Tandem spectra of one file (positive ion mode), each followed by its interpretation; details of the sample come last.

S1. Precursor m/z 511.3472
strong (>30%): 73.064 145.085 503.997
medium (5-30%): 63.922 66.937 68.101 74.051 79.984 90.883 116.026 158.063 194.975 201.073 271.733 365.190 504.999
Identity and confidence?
Best ion formula, uncertain: C25H51O10+. Another ion of the same compound would help confirm this. Elutes at 8.4 min.

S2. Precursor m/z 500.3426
strong (>30%): 117.054 [C5H9O3+]
medium (5-30%): 85.101 [C6H13+] 89.059 [C4H9O2+] 133.085 [C6H13O3+] 161.080 [C7H13O4+] 173.152 [C10H21O2+] 177.110 [C8H17O4+]
weak (<5%): 59.049 [C3H7O+] 73.064 129.126 387.224
Identity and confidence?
Tentatively CCCCCCOCCOCCOCCOCCOCCOCCOCCOCC(=O)OC (C23H46O10, [M+NH4]+). Likely class: Carboxylic acids and derivatives. Confidence 0.63. Elutes at 8.3 min.
Possible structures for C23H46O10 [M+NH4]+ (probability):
- CCCCCCOCCOCCOCCOCCOCCOCCOCCOCC(=O)OC, p=0.63
- CCCCCCOCCOCCOCCOCCOCCOCCOCCOCCC(=O)O, p=0.05
- something else, p=0.32

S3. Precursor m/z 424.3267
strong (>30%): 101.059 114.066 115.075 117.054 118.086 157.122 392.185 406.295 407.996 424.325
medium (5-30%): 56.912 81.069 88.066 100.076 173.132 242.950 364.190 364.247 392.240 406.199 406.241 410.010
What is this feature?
Composition C21H46NO7+; not identified further. This scan alone may not settle the call. Elutes at 8.3 min.

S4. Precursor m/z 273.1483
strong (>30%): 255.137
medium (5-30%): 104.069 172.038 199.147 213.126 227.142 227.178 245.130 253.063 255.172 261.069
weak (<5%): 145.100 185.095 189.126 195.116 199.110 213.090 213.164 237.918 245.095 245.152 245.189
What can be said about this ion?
Formula candidates: C17H21O3+ (score 0.92, explains 49%). Assuming C17H21O3+: main product ions: 255.137 C17H19O2+, 227.142 C16H19O+, 213.126 C15H17O+, 199.147 C15H19+, 189.126 C13H17O+, 185.095 C13H13O+. Precursor loses H2O to 255.137, C2H4O2 to 213.126. Elutes at 8.3 min.

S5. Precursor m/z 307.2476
strong (>30%): 59.049 [C3H7O+] 115.075 [C6H11O2+] 275.201
medium (5-30%): 81.069 [C6H9+] 95.085 [C7H11+] 109.100 [C8H13+] 115.111 [C7H15O+] 117.090 [C6H13O2+] 121.100 [C9H13+] 137.095 [C9H13O+] 149.095 [C10H13O+] 151.110 [C10H15O+] 159.116 [C12H15+] 163.111 [C11H15O+] 165.126 [C11H17O+] 247.168 257.187 275.162 279.137 289.179 289.214 296.060
Identity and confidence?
Ion C16H35O5+, likely [M+H]+ of C16H34O5; structure open. Likely class: Organooxygen compounds. Confidence 0.75. Elutes at 8.2 min.
Possible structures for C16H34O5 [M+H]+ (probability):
- CCCCOCC(C)OCC(C)OCC(C)OCC(C)O, p=0.21
- 3-[3-[3-(3-butoxypropoxy)propoxy]propoxy]propan-1-ol, CCCCOCCCOCCCOCCCOCCCO, p=0.06
- 2-[2-[2-(2-butoxypropoxy)propoxy]propoxy]propan-1-ol, CCCCOC(C)COC(C)COC(C)COC(C)CO, p=0.04
- 2-[2-[2-(2-butan-2-yloxypropoxy)propoxy]propoxy]propan-1-ol, CCC(C)OC(C)COC(C)COC(C)COC(C)CO, p=0.03
- something else, p=0.66

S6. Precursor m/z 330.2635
strong (>30%): 270.241 [C16H32NO2+ loss of C2H4O2] 330.264 [precursor]
medium (5-30%): 116.068
weak (<5%): 256.227
Annotation?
Ion C18H36NO4+, likely [M+H]+ of C18H35NO4; structure open. Confidence 0.78. Elutes at 8.0 min.
Possible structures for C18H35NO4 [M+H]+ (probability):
- 3-[2-carboxyethyl(dodecyl)amino]propanoic acid, CCCCCCCCCCCCN(CCC(=O)O)CCC(=O)O, p=0.15
- something else, p=0.85

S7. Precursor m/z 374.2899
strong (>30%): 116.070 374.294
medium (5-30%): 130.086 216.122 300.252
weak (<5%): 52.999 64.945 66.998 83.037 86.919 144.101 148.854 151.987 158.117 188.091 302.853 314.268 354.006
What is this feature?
Formula candidates: C20H40NO5+ (score 0.85, explains 65%). Assuming C20H40NO5+: main product ions: 300.252 C17H34NO3+, 216.122 C10H18NO4+, 188.091 C8H14NO4+, 158.117 C8H16NO2+, 144.101 C7H14NO2+, 130.086 C6H12NO2+, 116.070 C5H10NO2+. Elutes at 7.9 min.

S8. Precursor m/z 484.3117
strong (>30%): 73.064 [C4H9O+] 131.070 [C6H11O3+] 145.085 [C7H13O3+]
medium (5-30%): 115.074 [C6H11O2+] 479.992 480.993
weak (<5%): 70.910 80.910 84.117 87.043 111.115 224.862 233.035 245.249 275.744 307.222 328.023 333.298 384.252 394.420 427.192 466.327
What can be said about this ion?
Ion C22H46NO10+, likely [M+NH4]+ of C22H42O10; structure open. Confidence 0.88. Elutes at 8.4 min.

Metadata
Source given for the study: environmental samples
Mass spectrometer: LTQ Orbitrap Elite
Preparation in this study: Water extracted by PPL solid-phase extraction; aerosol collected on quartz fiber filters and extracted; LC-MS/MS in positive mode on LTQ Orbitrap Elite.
Material: seawater or river water
Setting: river water (Tijuana River)
Site: Tijuana River
Method: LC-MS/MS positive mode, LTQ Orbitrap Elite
Latitude and longitude as deposited: 32.55 N, 117.08 W
Extract: PPL solid-phase extraction
Data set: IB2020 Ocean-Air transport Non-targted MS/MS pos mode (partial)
